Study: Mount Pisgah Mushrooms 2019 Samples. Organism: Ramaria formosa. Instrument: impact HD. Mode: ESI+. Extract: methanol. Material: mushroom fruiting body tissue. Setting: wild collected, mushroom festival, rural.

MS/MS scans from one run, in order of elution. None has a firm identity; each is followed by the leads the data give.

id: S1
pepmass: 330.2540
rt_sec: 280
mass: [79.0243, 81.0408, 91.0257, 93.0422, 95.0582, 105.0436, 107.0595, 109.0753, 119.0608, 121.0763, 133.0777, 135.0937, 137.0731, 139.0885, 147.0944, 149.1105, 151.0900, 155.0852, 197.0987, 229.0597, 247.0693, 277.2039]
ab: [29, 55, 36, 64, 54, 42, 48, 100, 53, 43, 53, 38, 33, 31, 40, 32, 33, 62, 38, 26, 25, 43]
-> Low-mass fragments fit 155.0852 C12H11+, 121.0763 C7H9N2+, 119.0608 C7H7N2+, 109.0753 C6H9N2+. Formula: undetermined. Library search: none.

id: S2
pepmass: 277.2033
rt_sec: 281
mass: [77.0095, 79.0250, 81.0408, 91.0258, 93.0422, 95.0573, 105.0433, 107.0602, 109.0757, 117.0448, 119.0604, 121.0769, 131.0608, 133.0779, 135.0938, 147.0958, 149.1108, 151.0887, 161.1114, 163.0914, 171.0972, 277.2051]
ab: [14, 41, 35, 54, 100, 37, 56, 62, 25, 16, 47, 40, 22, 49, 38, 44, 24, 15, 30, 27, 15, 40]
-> Low-mass fragments fit 131.0608 C8H7N2+, 119.0604 C7H7N2+, 117.0448 C7H5N2+, 109.0757 C6H9N2+, 107.0602 C6H7N2+. Formula: undetermined. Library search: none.

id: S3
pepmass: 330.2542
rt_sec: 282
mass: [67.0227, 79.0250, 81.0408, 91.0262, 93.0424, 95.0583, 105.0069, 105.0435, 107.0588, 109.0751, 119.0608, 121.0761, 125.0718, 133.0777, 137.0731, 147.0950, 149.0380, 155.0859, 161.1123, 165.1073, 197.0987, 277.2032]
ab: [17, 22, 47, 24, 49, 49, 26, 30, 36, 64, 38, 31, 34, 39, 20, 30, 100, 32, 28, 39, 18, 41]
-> Low-mass fragments fit 155.0859 C12H11+, 125.0718 C6H9N2O+, 121.0761 C7H9N2+, 119.0608 C7H7N2+. Formula: undetermined. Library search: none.

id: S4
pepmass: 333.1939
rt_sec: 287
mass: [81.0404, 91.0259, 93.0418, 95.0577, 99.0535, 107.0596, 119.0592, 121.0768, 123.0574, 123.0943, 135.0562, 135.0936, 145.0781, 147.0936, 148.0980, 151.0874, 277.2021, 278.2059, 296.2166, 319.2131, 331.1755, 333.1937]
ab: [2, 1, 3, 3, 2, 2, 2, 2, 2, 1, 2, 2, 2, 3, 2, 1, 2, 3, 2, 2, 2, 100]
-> Best ion formula, uncertain: C17H25N4O3+. This scan alone may not settle the call.

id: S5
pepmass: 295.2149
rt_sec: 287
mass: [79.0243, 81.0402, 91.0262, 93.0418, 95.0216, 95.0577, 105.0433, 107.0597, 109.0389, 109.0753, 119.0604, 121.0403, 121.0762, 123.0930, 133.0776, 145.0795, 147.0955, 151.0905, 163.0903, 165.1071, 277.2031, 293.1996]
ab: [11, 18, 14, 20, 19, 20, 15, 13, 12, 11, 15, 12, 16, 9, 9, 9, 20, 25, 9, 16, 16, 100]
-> Precursor loses H2O to 277.2031. Low-mass fragments fit 121.0762 C7H9N2+, 119.0604 C7H7N2+, 109.0753 C6H9N2+, 107.0597 C6H7N2+. Formula: undetermined. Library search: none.

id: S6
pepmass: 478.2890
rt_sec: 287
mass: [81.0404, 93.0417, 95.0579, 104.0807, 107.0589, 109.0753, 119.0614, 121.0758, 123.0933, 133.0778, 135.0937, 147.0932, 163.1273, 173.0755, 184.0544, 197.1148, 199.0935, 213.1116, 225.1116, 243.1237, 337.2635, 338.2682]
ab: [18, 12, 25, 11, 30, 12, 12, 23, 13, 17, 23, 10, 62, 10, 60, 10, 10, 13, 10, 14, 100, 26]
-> Low-mass fragments fit 121.0758 C7H9N2+, 109.0753 C6H9N2+. Formula: undetermined. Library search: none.

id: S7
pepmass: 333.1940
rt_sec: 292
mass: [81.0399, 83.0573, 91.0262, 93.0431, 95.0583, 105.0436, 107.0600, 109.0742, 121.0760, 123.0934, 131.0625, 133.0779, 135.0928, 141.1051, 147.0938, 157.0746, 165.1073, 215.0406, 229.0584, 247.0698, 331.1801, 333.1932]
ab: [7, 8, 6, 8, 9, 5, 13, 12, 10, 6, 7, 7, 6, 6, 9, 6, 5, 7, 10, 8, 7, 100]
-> Best ion formula, uncertain: C17H25N4O3+. This scan alone may not settle the call.

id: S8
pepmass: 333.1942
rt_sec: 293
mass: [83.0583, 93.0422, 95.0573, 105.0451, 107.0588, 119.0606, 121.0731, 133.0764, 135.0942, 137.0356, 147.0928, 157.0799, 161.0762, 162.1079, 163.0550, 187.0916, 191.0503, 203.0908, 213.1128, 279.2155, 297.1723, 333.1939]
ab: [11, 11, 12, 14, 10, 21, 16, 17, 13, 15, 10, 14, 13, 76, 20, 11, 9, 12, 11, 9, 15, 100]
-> Best ion formula, uncertain: C17H25N4O3+. This scan alone may not settle the call.
